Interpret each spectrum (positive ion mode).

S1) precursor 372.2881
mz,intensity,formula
79.0544,14,C6H7+
81.0687,12,C6H9+
91.0529,11,C7H7+
93.0694,19,C7H9+
95.0851,10,C7H11+
117.0695,16,C9H9+
119.0834,16,C9H11+
121.1008,10,C9H13+
129.0682,8,C10H9+
131.0838,23,C10H11+
133.0995,16,C10H13+
135.0785,9,C9H11O+
135.1143,8,C10H15+
145.0970,13,
147.1154,13,C11H15+
157.0969,10,
159.1145,10,C12H15+
161.1309,12,C12H17+
169.1005,9,C13H13+
173.1302,10,C13H17+ loss of C11H21NO2
175.1477,8,C13H19+ loss of C11H19NO2
185.1284,8,
196.1319,8,C11H18NO2+ loss of C13H20
201.1634,9,C15H21+ loss of C9H17NO2
269.2231,10,C20H29+ loss of C4H9NO2
293.2256,11,C22H29+ loss of C2H9NO2
311.2363,11,C22H31O+ loss of C2H7NO
372.2878,100,precursor
Call: A weak lead: NAE 22:6, C24H37NO2, [M+H]+. Estimated probability 0.66. RT = 512 s

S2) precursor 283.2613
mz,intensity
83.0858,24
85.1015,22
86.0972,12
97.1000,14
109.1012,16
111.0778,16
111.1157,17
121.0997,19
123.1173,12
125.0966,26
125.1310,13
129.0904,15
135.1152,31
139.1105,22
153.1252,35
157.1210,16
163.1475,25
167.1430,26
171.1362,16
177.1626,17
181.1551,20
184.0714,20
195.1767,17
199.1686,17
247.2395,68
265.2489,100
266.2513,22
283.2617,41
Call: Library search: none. No confident formula. Losses from the precursor: H2O to 265.2489, 2 H2O to 247.2395. Small ions: 125.1310 C9H17+, 125.0966 C8H13O+, 123.1173 C9H15+, 111.1157 C8H15+, 109.1012 C8H13+, 97.1000 C7H13+, 85.1015 C6H13+, 83.0858 C6H11+. RT = 510 s

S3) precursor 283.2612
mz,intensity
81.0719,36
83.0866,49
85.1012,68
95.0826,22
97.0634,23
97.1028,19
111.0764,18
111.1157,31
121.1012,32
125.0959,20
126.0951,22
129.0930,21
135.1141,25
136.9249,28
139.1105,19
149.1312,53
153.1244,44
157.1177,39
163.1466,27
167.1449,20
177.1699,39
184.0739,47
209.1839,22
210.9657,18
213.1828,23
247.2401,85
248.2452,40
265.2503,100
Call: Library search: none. Candidate ion formulas, none certain: C18H35O2+, score 0.92. If right, neutral C18H34O2, [M+H]+. Assuming C18H35O2+: fragment formulas: 265.2503 C18H33O+, 247.2401 C18H31+, 213.1828 C13H25O2+, 153.1244 C10H17O+, 149.1312 C11H17+, 139.1105 C9H15O+, 135.1141 C10H15+, 125.0959 C8H13O+, 121.1012 C9H13+, 111.1157 C8H15+, 97.0634 C6H9O+, 85.1012 C6H13+, 83.0866 C6H11+. Losses from the precursor: H2O to 265.2503, 2 H2O to 247.2401. RT = 512 s

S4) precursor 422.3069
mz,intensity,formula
76.0220,9,C2H6NS+
79.0543,7,C6H7+
81.0697,41,C6H9+
93.0698,10,C7H9+
95.0856,31,C7H11+
107.0837,9,C8H11+
109.0984,13,
116.0689,8,C5H10NO2+
121.1000,22,C9H13+
122.1042,8,
123.1151,8,C9H15+
133.0326,19,
135.1146,17,C10H15+
137.1293,16,
149.1300,29,C11H17+
150.0563,98,C5H12NO2S+
152.0532,8,C8H10NS+
161.1281,8,
163.1467,16,C12H19+
175.1446,8,
189.1631,7,C14H21+
191.1840,8,
205.1916,12,C15H25+
217.1936,12,C16H25+
273.2546,8,C20H33+ loss of C5H11NO2S
420.2761,9,
420.3633,10,
422.3085,100,precursor
Call: Ion formula probably C25H44NO2S+. Estimated probability 0.54. RT = 508 s.
Chance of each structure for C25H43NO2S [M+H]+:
  CSCCC(NCC=C(C)CCC=C(C)CCC=C(C)CCC=C(C)C)C(=O)O (in silico), p=0.12
  other, p=0.88

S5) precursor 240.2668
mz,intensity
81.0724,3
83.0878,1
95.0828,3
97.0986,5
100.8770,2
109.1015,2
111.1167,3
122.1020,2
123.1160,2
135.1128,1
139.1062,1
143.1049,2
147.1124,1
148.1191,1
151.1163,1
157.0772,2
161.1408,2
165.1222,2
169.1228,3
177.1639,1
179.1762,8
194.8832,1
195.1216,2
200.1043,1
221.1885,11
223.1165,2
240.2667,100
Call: Ion formula probably C16H34N+. Possibly formed in the source. RT = 490 s

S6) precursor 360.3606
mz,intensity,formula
83.0502,3,
91.0554,4,
93.0658,3,
99.0786,4,
117.0678,10,C9H9+
119.0842,100,C9H11+
120.0848,6,
122.1038,4,
139.1105,4,
149.1056,22,
155.1058,3,
164.1394,5,
165.1255,3,
240.2653,29,C16H34N+ loss of C9H12
241.2743,5,
262.2134,3,
263.1031,3,
264.2715,3,
277.2077,3,
279.2276,5,
305.2520,4,
340.2719,4,
340.3034,4,
345.3239,34,
346.3328,5,
358.2928,9,
358.3459,7,
360.3606,100,precursor
Call: Ion formula probably C25H46N+. Estimated probability 0.73. RT = 502 s

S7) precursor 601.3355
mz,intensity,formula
104.1064,2,
155.0081,9,C3H8O5P+
184.0721,11,
261.0355,2,
267.2654,2,
335.0731,3,
341.3030,100,C21H41O3+
342.3062,21,
343.3074,2,
421.2700,3,
565.3124,5,C27H50O10P+ loss of 2 H2O
583.3240,21,C27H52O11P+ loss of H2O
584.3259,6,
598.3870,7,
599.3892,3,
Call: Likely the lipid LPI 18:0 (C27H53O12P, [M+H]+). Estimated probability 0.79. RT = 495 s

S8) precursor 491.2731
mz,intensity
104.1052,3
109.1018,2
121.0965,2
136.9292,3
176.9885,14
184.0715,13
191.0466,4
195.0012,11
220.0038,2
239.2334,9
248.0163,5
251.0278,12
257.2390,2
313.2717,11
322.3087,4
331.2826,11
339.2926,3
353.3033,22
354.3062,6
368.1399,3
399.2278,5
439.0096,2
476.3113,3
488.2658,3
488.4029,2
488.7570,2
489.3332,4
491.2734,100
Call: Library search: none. No confident formula. Small ions: 109.1018 C8H13+, 104.1052 C5H14NO+. RT = 490 s

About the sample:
Sample origin: Mus musculus
MS platform: maXis
Preparation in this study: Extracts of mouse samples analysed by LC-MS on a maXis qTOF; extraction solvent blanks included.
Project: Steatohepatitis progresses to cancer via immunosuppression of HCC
